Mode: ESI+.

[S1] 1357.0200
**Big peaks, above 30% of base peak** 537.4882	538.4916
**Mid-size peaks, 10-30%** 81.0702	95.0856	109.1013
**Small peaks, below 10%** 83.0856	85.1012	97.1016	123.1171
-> By mass alone: 109.1013 C8H13+, 95.0856 C7H11+, 81.0702 C6H9+. No confident formula. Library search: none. RT = 5.4 min

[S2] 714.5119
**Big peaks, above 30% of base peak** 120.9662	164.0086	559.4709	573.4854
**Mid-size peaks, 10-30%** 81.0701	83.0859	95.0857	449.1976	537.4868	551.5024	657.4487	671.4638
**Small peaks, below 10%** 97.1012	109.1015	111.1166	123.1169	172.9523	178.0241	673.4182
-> By mass alone: 123.1169 C9H15+, 109.1015 C8H13+, 95.0857 C7H11+, 83.0859 C6H11+, 81.0701 C6H9+. No confident formula. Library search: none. RT = 5.2 min

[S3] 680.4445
**Big peaks, above 30% of base peak** 89.0599 [C4H9O2+]	133.0861 [C6H13O3+]
**Mid-size peaks, 10-30%** 87.0442 [C4H7O2+]	177.1125 [C8H17O4+]
**Small peaks, below 10%** 208.8598	680.4440 [precursor]
-> C30H66NO15+; most likely C30H62O15 as [M+NH4]+. No structure assigned. RT = 2.5 min.
Chance of each structure for C30H62O15 [M+NH4]+: CCOCCOCCOCCOCCOCCOCCOCCOCCOCCOCCOCCOCCOCCOCCO: 0.43 | OCCOCCOCCOCCOCCOCCOCCCCOCCOCCOCCOCCOCCOCCOCCO: 0.17 | not listed: 0.40

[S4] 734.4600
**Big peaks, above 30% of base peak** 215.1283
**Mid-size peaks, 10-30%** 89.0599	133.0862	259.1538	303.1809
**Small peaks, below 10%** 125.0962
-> By mass alone: 133.0862 C6H13O3+, 89.0599 C4H9O2+. Formula candidates: C37H69NO11P+, score 0.21. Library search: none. RT = 3.5 min

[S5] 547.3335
**Big peaks, above 30% of base peak** 89.0599 [C4H9O2+]	133.0860 [C6H13O3+]
**Mid-size peaks, 10-30%** 87.0443 [C4H7O2+]
**Small peaks, below 10%** 177.1122 [C8H17O4+]
-> [M+H]+ of C24H50O13, probably dodecaethylene glycol, OCCOCCOCCOCCOCCOCCOCCOCCOCCOCCOCCOCCO. RT = 2.4 min.
Chance of each structure for C24H50O13 [M+H]+: dodecaethylene glycol, OCCOCCOCCOCCOCCOCCOCCOCCOCCOCCOCCOCCO: 0.84 | not listed: 0.16

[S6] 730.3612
**Big peaks, above 30% of base peak** 84.0810 [C5H10N+]	129.1023 [C6H13N2O+]	147.1131 [C6H15N2O2+]	217.1345 [C13H17N2O+]	226.1548 [C11H20N3O2+]	244.1655 [C11H22N3O3+]	730.3631 [precursor]
**Mid-size peaks, 10-30%** 340.1322
**Small peaks, below 10%** 130.0863 [C6H12NO2+]	167.0821 [C8H11N2O2+]	173.1272	261.2704	267.7144	353.7791	484.2878	488.2893	605.2761 [C28H41N6O7S+]
-> C35H52N7O8S+; most likely C35H51N7O8S as [M+H]+. No structure assigned. RT = 2.5 min.
Chance of each structure for C35H51N7O8S [M+H]+: CSCCC(NC(=O)C1CCC(=O)N1)C(=O)N1CCCC1C(=O)NC(Cc1ccccc1)C(=O)N1CCCC1C(=O)NC(CCCCN)C(=O)O (in silico): 0.20 | not listed: 0.80

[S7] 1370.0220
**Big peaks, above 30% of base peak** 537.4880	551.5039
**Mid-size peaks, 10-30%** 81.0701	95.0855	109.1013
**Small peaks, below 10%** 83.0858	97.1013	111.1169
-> By mass alone: 109.1013 C8H13+, 97.1013 C7H13+, 95.0855 C7H11+, 83.0858 C6H11+, 81.0701 C6H9+. No confident formula. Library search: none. RT = 5.6 min

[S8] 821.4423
**Big peaks, above 30% of base peak** 169.1337 [C9H17N2O+]	215.1392 [C10H19N2O3+]	437.2044
**Mid-size peaks, 10-30%** 155.0816 [C7H11N2O2+]	272.1606 [C12H22N3O4+]	338.1346 [C15H20N3O6+]	409.2082	550.2824
**Small peaks, below 10%** 127.0867 [C6H11N2O+]	197.1290 [C10H17N2O2+]	310.2120 [C16H28N3O3+]	367.2356	385.2416	422.1842	581.3670	607.3098	720.4073
-> C38H61N8O12+; most likely C38H60N8O12 as [M+H]+. No structure assigned. RT = 2.7 min.
Chance of each structure for C38H60N8O12 [M+H]+: CC(C)CC(NC(=O)C(NC(=O)C1CCCN1C(=O)C(CCC(=O)O)NC(=O)C1CCC(=O)N1)C(C)C)C(=O)NCC(=O)N1CCCC1C(=O)NC(C(=O)O)C(C)C (in silico): 0.20 | not listed: 0.80

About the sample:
Organism or sample type: Bacillus subtilis
Mass spectrometer: Q Exactive
Study design: Bacillus subtilis ALBA01 was compared before (pre-ST) and after (post-ST) coculture with the soil fungus Setophoma terrestris, along with a B. subtilis 3610 wild type and a surfactin (srfAA) knockout. Cells and cell-free supernatants were profiled by LC-MS/MS to find metabolite differences, notably lipopeptides.
Preparation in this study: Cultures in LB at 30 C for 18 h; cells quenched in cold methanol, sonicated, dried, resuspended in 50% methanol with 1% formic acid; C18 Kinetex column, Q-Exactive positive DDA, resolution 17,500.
Medium: LB
Project: Bacilus subtilis fungus interaction II
